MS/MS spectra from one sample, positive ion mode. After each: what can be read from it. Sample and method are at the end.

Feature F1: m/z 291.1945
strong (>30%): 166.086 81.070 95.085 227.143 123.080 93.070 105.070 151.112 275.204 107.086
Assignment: Fragments with one fitting formula: 107.086 C8H11+, 105.070 C8H9+, 95.085 C7H11+, 93.070 C7H9+, 81.070 C6H9+. tR 3.0 min.

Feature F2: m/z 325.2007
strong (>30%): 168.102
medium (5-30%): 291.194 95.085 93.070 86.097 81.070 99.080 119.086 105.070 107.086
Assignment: Fragments with one fitting formula: 119.086 C9H11+, 107.086 C8H11+, 105.070 C8H9+, 95.085 C7H11+, 93.070 C7H9+, 86.097 C5H12N+, 81.070 C6H9+. tR 3.1 min.

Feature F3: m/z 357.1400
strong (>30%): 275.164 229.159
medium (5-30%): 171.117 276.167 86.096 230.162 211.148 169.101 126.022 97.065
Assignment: Best ion formula, uncertain: C17H22N2NaO5+. Another ion of the same compound would help confirm this. tR 3.0 min.
Peak assignments: m/z 229.159 C16H21O+; m/z 211.148 C16H19+; m/z 171.117 C13H15+; m/z 169.101 C13H13+; m/z 97.065 C6H9O+; m/z 86.096 C5H12N+

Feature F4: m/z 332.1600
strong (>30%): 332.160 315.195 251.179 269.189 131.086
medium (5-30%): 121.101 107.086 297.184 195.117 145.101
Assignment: Ion C17H22N3O4+, likely [M+H]+ of C17H21N3O4; structure open. A better scan would help confirm this. tR 3.1 min.
Possible structures for C17H18N2O4 [M+NH4]+ (probability): DMCM, CCc1c(C(=O)OC)ncc2[nH]c3cc(OC)c(OC)cc3c12 15%; other 85%
Peak assignments: m/z 332.160 C17H22N3O4+ (precursor); m/z 195.117 C15H15+; m/z 145.101 C11H13+; m/z 131.086 C10H11+; m/z 121.101 C9H13+; m/z 107.086 C8H11+

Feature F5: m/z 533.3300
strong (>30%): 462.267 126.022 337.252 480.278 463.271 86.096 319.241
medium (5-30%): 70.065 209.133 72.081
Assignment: [M+NH4]+ of C26H45NO7S; probably Taurocholic acid, CC(CCC(=O)NCCS(=O)(=O)O)C1CCC2C3C(O)CC4CC(O)CCC4(C)C3CC(O)C12C or a near isomer. Likely class: Steroids and steroid derivatives. tR 3.1 min.
Possible structures for C26H45NO7S [M+NH4]+ (probability): Taurocholic acid, CC(CCC(=O)NCCS(=O)(=O)O)C1CCC2C3C(O)CC4CC(O)CCC4(C)C3CC(O)C12C 32%; CC(CCC(=O)NCCS(=O)(=O)O)C1CCC2C3(O)CCC4CC(O)CCC4(C)C3CC(O)C12C 8%; taurohyocholic acid, CC(CCC(=O)NCCS(=O)(=O)O)C1CCC2C3C(O)C(O)C4CC(O)CCC4(C)C3CCC12C 8%; CC(CCC(=O)NCCS(=O)(=O)O)C1CCC2C3CC(O)C4CC(O)CCC4(C)C3CC(O)C12C 5%; CC(CCC(=O)NCCS(=O)(=O)O)C1CCC2C3C(O)CC4(O)CC(O)CCC4(C)C3CCC12C 4%; other 43%
Peak assignments: m/z 480.278 C26H42NO5S+; m/z 462.267 C26H40NO4S+; m/z 126.022 C2H8NO3S+; m/z 86.096 C5H12N+; m/z 72.081 C4H10N+; m/z 70.065 C4H8N+

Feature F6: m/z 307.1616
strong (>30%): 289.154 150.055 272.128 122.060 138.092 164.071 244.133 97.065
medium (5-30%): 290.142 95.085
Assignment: Fragments with one fitting formula: 95.085 C7H11+. tR 3.0 min.

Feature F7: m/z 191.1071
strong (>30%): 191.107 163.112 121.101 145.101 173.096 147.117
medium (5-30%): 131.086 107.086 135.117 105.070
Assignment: The ion is C12H15O2+. A better scan would help confirm this. tR 3.1 min.
Peak assignments: m/z 191.107 C12H15O2+ (precursor); m/z 173.096 C12H13O+; m/z 163.112 C11H15O+; m/z 147.117 C11H15+; m/z 145.101 C11H13+; m/z 135.117 C10H15+; m/z 131.086 C10H11+; m/z 121.101 C9H13+; m/z 107.086 C8H11+; m/z 105.070 C8H9+

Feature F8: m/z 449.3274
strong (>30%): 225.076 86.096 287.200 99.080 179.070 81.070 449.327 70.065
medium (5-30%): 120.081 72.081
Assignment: Fragments with one fitting formula: 120.081 C8H10N+, 86.096 C5H12N+, 81.070 C6H9+, 72.081 C4H10N+, 70.065 C4H8N+. tR 3.1 min.

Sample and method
Species: Mus musculus
MS platform: Q Exactive
Preparation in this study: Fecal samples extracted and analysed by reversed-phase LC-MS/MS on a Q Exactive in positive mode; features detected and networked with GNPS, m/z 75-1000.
Health: healthy
Treatment: air (control)
Material: feces
Medium: high-fat diet
Genotype: Ldlr knockout
Method: RPLC positive mode Q Exactive
Time: age 14 weeks
Dataset: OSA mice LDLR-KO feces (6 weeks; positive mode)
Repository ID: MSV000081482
